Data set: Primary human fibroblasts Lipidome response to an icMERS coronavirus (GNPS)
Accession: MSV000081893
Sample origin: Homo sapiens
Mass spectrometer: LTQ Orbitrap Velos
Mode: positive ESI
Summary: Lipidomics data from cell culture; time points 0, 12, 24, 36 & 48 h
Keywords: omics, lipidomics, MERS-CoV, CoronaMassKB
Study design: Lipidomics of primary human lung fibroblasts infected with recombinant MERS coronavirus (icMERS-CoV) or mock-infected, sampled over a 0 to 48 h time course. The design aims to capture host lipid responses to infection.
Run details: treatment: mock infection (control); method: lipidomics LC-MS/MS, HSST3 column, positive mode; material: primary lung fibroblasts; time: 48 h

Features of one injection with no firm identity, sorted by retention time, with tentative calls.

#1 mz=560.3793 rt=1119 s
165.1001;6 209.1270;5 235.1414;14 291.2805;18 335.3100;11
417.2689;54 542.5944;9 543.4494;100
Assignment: Ion formula probably C29H54NO9+. This scan alone may not settle the call. Much of the strong signal is not assigned to this ion.

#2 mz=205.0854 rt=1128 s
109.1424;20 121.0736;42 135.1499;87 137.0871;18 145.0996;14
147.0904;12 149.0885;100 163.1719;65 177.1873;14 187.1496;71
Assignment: Composition C12H13O3+; not identified further. This scan alone may not settle the call. Much of the strong signal is not assigned to this ion.

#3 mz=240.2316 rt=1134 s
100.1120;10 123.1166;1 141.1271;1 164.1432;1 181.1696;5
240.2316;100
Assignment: C15H30NO+; most likely C15H29NO as [M+H]+. No structure assigned. (p = 0.76)

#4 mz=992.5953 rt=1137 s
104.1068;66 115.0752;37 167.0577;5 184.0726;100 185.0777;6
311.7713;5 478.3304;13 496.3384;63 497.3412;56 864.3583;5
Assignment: Small ions: 115.0752 C6H11O2+, 104.1068 C5H14NO+. Often a marker: 104.1068 (choline); isomers are possible.

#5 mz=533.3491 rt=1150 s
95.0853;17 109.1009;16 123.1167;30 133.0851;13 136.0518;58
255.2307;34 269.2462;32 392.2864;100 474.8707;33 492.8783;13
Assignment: Small ions: 123.1167 C9H15+, 109.1009 C8H13+, 95.0853 C7H11+.

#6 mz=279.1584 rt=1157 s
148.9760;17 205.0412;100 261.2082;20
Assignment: Composition C16H23O4+; not identified further. This scan alone may not settle the call. Much of the strong signal is not assigned to this ion.

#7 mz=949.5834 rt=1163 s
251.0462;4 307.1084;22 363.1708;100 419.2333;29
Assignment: Ion formula probably C56H87O8P2+. (p = 0.76).
Possible structures for C28H43O4P [2M+H]+ (probability): bis(2,4-ditert-butylphenyl) hydrogen phosphate, CC(C)(C)c1ccc(OP(=O)(O)Oc2ccc(C(C)(C)C)cc2C(C)(C)C)c(C(C)(C)C)c1, p=30%; bis(2,6-ditert-butylphenyl) hydrogen phosphate, CC(C)(C)c1cccc(C(C)(C)C)c1OP(=O)(O)Oc1c(C(C)(C)C)cccc1C(C)(C)C, p=6%; bis(2,3-ditert-butylphenyl) hydrogen phosphate, CC(C)(C)c1cccc(OP(=O)(O)Oc2cccc(C(C)(C)C)c2C(C)(C)C)c1C(C)(C)C, p=3%; other, p=61%

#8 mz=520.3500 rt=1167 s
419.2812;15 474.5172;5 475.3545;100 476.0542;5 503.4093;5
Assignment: Ion formula probably C30H51NO4P+. This scan alone may not settle the call. (p = 0.73)

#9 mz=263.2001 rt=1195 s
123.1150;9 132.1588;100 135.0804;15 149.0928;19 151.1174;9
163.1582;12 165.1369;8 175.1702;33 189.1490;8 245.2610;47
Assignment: Composition C17H27O2+; not identified further. This scan alone may not settle the call. Much of the strong signal is not assigned to this ion.

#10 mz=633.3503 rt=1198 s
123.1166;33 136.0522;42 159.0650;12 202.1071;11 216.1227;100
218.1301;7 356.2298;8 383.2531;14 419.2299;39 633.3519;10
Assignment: Small ions: 123.1166 C9H15+.

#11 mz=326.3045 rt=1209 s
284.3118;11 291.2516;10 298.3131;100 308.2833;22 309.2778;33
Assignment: Precursor loses NH3 to 309.2778. Ion formula probably C20H40NO2+.

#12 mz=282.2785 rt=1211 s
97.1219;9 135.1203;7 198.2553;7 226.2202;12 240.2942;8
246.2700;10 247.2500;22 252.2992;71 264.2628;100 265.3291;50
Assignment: Ion formula probably C18H36NO+. Much of the strong signal is not assigned to this ion.

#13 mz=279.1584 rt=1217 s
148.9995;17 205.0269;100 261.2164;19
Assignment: Composition C16H23O4+; not identified further. This scan alone may not settle the call. Much of the strong signal is not assigned to this ion.

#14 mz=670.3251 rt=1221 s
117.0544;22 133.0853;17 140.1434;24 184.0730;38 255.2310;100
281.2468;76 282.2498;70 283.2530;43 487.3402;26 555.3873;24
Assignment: Small ions: 140.1434 C9H18N+, 117.0544 C5H9O3+.

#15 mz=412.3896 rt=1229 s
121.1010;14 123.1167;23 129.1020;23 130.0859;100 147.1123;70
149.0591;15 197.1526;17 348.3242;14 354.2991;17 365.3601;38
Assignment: Small ions: 147.1123 C6H15N2O2+, 129.1020 C6H13N2O+, 123.1167 C9H15+.

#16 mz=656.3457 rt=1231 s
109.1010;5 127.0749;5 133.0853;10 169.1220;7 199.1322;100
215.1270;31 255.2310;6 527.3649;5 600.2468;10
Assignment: Candidate ion formulas, none certain: C29H54NO15+ (88% of fragment height).

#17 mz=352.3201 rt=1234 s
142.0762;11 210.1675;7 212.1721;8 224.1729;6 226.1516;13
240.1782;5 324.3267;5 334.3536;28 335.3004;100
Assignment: Composition C22H42NO2+; not identified further. This scan alone may not settle the call. Much of the strong signal is not assigned to this ion.

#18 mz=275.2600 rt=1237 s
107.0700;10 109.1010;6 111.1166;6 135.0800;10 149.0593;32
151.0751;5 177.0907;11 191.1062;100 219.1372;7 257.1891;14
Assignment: Unknown.

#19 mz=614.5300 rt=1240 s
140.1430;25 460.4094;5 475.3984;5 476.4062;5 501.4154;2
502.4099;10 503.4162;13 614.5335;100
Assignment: Small ions: 140.1430 C9H18N+. Candidate ion formulas, none certain: C36H72NO6+ (66% of fragment height).

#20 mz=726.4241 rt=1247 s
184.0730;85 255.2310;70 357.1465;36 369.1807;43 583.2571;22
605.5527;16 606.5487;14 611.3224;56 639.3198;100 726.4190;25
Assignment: Not annotated.

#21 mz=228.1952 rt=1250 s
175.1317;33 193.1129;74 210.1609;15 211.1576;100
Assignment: Composition C13H26NO2+; not identified further. This scan alone may not settle the call.

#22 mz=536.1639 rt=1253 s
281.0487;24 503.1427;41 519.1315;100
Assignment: Likely siloxane background ion. This scan alone may not settle the call. (p = 0.93)

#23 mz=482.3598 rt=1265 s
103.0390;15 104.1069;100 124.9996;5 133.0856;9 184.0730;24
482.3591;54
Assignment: A weak lead: LPC O-16:0, C24H52NO6P, [M+H]+. (p = 0.66)

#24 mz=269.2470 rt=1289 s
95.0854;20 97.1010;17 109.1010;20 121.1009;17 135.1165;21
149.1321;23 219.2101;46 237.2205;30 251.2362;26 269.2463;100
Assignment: Precursor loses H2O to 251.2362, CH4O to 237.2205. C17H33O2+; most likely C17H32O2 as [M+H]+. No structure assigned. Likely class: Fatty Acyls. (p = 0.71)

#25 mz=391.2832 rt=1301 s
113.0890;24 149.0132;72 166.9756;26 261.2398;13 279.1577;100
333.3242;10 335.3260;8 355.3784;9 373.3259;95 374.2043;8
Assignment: Ion formula probably C24H39O4+. Much of the strong signal is not assigned to this ion.

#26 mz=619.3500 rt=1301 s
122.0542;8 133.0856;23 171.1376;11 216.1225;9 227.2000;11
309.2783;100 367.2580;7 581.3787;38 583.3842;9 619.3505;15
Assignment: No annotation.

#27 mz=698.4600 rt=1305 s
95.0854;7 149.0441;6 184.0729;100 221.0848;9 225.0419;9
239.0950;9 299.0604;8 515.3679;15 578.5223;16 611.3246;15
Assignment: Small ions: 95.0854 C7H11+.

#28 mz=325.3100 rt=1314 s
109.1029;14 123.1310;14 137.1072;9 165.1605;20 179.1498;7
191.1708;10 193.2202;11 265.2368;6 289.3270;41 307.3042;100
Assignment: Composition C21H41O2+; not identified further. This scan alone may not settle the call.

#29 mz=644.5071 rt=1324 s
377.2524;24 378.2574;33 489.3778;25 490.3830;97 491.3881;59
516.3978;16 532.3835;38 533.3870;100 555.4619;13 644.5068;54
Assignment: Unknown.

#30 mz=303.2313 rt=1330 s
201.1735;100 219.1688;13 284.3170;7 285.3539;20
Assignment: Composition C20H31O2+; not identified further. This scan alone may not settle the call. Much of the strong signal is not assigned to this ion.

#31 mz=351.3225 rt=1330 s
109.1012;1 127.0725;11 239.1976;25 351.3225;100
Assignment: C19H39N6+; most likely C19H38N6 as [M+H]+. No structure assigned. (p = 0.80).
Possible structures for C19H38N6 [M+H]+ (probability): CC(C)(C)CC(C)(C)Nc1nc(N)nc(NC(C)(C)CC(C)(C)C)n1 (in silico), p=18%; other, p=82%

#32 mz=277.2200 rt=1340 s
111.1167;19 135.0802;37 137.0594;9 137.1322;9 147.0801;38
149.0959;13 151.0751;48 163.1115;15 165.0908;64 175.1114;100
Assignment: Unassigned.

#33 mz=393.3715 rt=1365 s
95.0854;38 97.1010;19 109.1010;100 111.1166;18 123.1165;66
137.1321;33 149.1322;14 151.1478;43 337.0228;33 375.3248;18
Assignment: Ion formula probably C26H49O2+. (p = 0.56)

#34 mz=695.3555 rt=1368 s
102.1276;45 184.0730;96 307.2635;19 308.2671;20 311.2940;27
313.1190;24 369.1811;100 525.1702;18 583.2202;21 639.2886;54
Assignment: Small ions: 102.1276 C6H16N+.
